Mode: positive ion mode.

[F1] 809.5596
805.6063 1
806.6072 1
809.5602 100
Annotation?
Best ion formula, uncertain: C40H82NaO14+. This ion alone may not settle the call. Eluted at 419 s.

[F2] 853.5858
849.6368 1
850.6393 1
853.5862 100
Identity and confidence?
Best ion formula, uncertain: C42H86NaO15+. This ion alone may not settle the call. Eluted at 419 s.

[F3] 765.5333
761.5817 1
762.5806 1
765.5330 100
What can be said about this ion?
Best ion formula, uncertain: C38H78NaO13+. This ion alone may not settle the call. Eluted at 420 s.

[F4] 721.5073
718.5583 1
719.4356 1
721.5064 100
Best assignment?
Ion formula C36H74NaO12+; adduct and structure open. This ion alone may not settle the call. Eluted at 421 s.

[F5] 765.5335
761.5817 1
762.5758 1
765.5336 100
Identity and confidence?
Best ion formula, uncertain: C38H78NaO13+. This ion alone may not settle the call. Eluted at 422 s.

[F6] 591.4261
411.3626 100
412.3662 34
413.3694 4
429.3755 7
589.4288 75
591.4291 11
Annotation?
C35H59O7+; most likely C35H58O7 as [M+H]+. No structure assigned. Eluted at 423 s.

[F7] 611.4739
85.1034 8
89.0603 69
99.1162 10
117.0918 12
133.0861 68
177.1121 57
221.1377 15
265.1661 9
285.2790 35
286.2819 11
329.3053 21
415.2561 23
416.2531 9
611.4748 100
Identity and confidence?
Likely CCCCCCCCCCCCCCOCCOCCOCCOCCOCCOCCOCCOCCOCCO or a close isomer (C32H66O10, [M+H]+). (p = 0.72). Eluted at 424 s.
Assigned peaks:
611.4748 C32H67O10+ (precursor)
329.3053 C20H41O3+
285.2790 C18H37O2+
221.1377 C10H21O5+
177.1121 C8H17O4+
133.0861 C6H13O3+
117.0918 C6H13O2+
99.1162 C7H15+
89.0603 C4H9O2+
Possible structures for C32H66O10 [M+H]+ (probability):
CCCCCCCCCCCCCCOCCOCCOCCOCCOCCOCCOCCOCCOCCO, p=72%
not listed, p=28%

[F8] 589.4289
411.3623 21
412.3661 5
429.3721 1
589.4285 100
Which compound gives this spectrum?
Best ion formula, uncertain: C30H62NaO9+. This ion alone may not settle the call. Eluted at 424 s.

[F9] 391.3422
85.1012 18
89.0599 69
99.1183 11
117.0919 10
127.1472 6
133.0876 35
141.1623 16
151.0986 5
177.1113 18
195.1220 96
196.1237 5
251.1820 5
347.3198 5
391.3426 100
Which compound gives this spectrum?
C22H47O5+; most likely C22H46O5 as [M+H]+. No structure assigned. A better scan would help confirm this. (p = 0.77). Eluted at 431 s.
Assigned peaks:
391.3426 C22H47O5+ (precursor)
195.1220 C8H19O5+
127.1472 C9H19+
117.0919 C6H13O2+
85.1012 C6H13+
Possible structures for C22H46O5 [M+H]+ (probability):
2-[2-[2-(2-tetradecoxyethoxy)ethoxy]ethoxy]ethanol, CCCCCCCCCCCCCCOCCOCCOCCOCCO, p=27%
2-[2-[2-(2-tetradecan-6-yloxyethoxy)ethoxy]ethoxy]ethanol, CCCCCCCCC(CCCCC)OCCOCCOCCOCCO, p=5%
1-[2-[2-[2-(2-hexoxyethoxy)ethoxy]ethoxy]ethoxy]octane, CCCCCCCCOCCOCCOCCOCCOCCCCCC, p=5%
1-[2-[2-[2-(2-heptoxyethoxy)ethoxy]ethoxy]ethoxy]heptane, CCCCCCCOCCOCCOCCOCCOCCCCCCC, p=4%
2-[2-[2-(2-tetradecan-4-yloxyethoxy)ethoxy]ethoxy]ethanol, CCCCCCCCCCC(CCC)OCCOCCOCCOCCO, p=3%
not listed, p=56%

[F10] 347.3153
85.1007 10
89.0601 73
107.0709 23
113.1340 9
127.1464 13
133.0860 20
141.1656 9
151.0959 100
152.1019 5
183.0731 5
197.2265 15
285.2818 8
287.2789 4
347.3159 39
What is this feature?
Likely 2-[2-(2-tetradecoxyethoxy)ethoxy]ethanol, CCCCCCCCCCCCCCOCCOCCOCCO or a close isomer (C20H42O4, [M+H]+). Likely class: Organooxygen compounds. (p = 0.70). Eluted at 431 s.
Assigned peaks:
347.3159 C20H43O4+ (precursor)
197.2265 C14H29+
151.0959 C6H15O4+
107.0709 C4H11O3+
85.1007 C6H13+
Possible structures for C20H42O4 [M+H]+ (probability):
2-[2-(2-tetradecoxyethoxy)ethoxy]ethanol, CCCCCCCCCCCCCCOCCOCCOCCO, p=70%
not listed, p=30%

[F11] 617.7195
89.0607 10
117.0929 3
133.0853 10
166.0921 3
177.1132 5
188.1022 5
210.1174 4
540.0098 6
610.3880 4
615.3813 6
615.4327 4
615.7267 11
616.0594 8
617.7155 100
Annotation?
Likely inorganic or metal-containing ion. A better scan would help confirm this. (p = 0.78). Eluted at 433 s.

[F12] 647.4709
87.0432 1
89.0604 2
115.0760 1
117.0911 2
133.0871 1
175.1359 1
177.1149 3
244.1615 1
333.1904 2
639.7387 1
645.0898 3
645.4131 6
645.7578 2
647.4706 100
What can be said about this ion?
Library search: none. Formula: undetermined. Low-mass fragments fit 117.0911 C6H13O2+, 115.0760 C6H11O2+, 89.0604 C4H9O2+. Eluted at 433 s.

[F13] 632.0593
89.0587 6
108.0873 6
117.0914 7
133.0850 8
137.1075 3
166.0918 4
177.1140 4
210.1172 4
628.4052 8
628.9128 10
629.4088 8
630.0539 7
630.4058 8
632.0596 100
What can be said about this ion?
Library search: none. Formula: undetermined. Low-mass fragments fit 137.1075 C8H13N2+, 117.0914 C6H13O2+. Eluted at 433 s.

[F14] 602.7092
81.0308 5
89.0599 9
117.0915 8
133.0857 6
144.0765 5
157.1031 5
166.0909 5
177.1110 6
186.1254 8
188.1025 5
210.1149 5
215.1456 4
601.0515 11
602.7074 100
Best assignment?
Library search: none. Formula: undetermined. Low-mass fragments fit 144.0765 C5H10N3O2+, 133.0857 C6H13O3+, 117.0915 C6H13O2+, 89.0599 C4H9O2+. Eluted at 434 s.

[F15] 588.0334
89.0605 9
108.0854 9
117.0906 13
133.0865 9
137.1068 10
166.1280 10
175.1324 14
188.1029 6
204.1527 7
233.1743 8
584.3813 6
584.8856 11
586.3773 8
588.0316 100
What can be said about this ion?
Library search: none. Formula: undetermined. Low-mass fragments fit 137.1068 C8H13N2+, 133.0865 C6H13O3+. Eluted at 435 s.

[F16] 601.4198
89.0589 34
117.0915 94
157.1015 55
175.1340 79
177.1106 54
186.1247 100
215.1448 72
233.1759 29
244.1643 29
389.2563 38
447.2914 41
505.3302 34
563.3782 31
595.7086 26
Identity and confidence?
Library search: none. Formula: undetermined. Low-mass fragments fit 157.1015 C12H13+, 117.0915 C6H13O2+. Eluted at 435 s.

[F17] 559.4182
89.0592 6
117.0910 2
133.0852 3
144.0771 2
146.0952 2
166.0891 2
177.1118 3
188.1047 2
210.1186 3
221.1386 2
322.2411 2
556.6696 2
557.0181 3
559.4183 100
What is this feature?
Best ion formula, uncertain: C29H60NaO8+. A better scan would help confirm this. Eluted at 436 s.

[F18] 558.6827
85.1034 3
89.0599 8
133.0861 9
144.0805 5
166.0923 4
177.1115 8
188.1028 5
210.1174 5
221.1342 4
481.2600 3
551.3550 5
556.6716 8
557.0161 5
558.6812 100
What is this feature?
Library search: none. Formula: undetermined. Low-mass fragments fit 144.0805 C10H10N+, 133.0861 C6H13O3+, 89.0599 C4H9O2+. Eluted at 437 s.

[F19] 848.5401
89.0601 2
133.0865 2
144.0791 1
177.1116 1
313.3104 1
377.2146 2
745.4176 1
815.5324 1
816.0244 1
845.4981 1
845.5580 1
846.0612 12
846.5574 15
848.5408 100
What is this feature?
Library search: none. Formula: undetermined. Low-mass fragments fit 133.0865 C6H13O3+, 89.0601 C4H9O2+. Eluted at 437 s.

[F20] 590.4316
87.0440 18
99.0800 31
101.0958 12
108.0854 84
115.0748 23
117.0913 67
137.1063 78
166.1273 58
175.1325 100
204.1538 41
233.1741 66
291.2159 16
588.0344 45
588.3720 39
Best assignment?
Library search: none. Formula: undetermined. Low-mass fragments fit 117.0913 C6H13O2+, 87.0440 C4H7O2+. Eluted at 438 s.

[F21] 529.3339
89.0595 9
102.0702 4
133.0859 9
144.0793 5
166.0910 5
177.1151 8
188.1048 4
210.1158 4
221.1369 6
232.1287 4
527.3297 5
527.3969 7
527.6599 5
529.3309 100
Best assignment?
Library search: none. Formula: undetermined. Low-mass fragments fit 133.0859 C6H13O3+, 89.0595 C4H9O2+. Eluted at 439 s.

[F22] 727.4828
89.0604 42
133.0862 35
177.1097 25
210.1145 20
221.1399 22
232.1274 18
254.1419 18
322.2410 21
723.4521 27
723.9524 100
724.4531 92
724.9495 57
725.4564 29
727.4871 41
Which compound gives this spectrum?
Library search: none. Formula: undetermined. Low-mass fragments fit 133.0862 C6H13O3+, 89.0604 C4H9O2+. Eluted at 440 s.

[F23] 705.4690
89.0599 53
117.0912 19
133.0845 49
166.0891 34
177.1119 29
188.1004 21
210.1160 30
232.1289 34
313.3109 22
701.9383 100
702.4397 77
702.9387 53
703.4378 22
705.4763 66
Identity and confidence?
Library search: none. Formula: undetermined. Low-mass fragments fit 117.0912 C6H13O2+, 89.0599 C4H9O2+. Eluted at 441 s.

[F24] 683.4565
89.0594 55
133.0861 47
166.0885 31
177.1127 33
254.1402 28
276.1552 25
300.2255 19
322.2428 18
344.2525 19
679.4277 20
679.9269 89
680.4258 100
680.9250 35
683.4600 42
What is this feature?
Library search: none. Formula: undetermined. Low-mass fragments fit 133.0861 C6H13O3+, 89.0594 C4H9O2+. Eluted at 442 s.

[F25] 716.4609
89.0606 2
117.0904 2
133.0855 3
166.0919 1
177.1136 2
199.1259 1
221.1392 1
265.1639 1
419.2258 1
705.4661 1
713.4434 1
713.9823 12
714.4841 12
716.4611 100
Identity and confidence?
Best ion formula, uncertain: C34H70NO12S+. A better scan would help confirm this. Eluted at 443 s.

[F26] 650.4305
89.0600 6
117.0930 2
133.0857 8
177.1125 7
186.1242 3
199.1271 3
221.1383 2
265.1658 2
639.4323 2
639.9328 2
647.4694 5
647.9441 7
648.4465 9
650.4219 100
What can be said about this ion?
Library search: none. Formula: undetermined. Low-mass fragments fit 89.0600 C4H9O2+. Eluted at 443 s.

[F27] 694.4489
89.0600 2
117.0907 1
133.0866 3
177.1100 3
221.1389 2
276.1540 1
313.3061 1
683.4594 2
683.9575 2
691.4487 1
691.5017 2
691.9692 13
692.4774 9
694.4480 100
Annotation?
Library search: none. Formula: undetermined. Low-mass fragments fit 133.0866 C6H13O3+, 89.0600 C4H9O2+. Eluted at 444 s.

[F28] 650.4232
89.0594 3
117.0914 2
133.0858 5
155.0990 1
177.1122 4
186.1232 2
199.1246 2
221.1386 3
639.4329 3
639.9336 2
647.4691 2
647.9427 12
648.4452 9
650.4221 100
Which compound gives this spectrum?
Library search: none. Formula: undetermined. Low-mass fragments fit 133.0858 C6H13O3+, 117.0914 C6H13O2+, 89.0594 C4H9O2+. Eluted at 444 s.

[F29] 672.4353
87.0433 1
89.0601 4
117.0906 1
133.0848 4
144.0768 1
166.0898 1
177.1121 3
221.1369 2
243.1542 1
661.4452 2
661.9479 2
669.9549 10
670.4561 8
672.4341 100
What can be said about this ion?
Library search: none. Formula: undetermined. Low-mass fragments fit 144.0768 C5H10N3O2+, 89.0601 C4H9O2+. Eluted at 444 s.
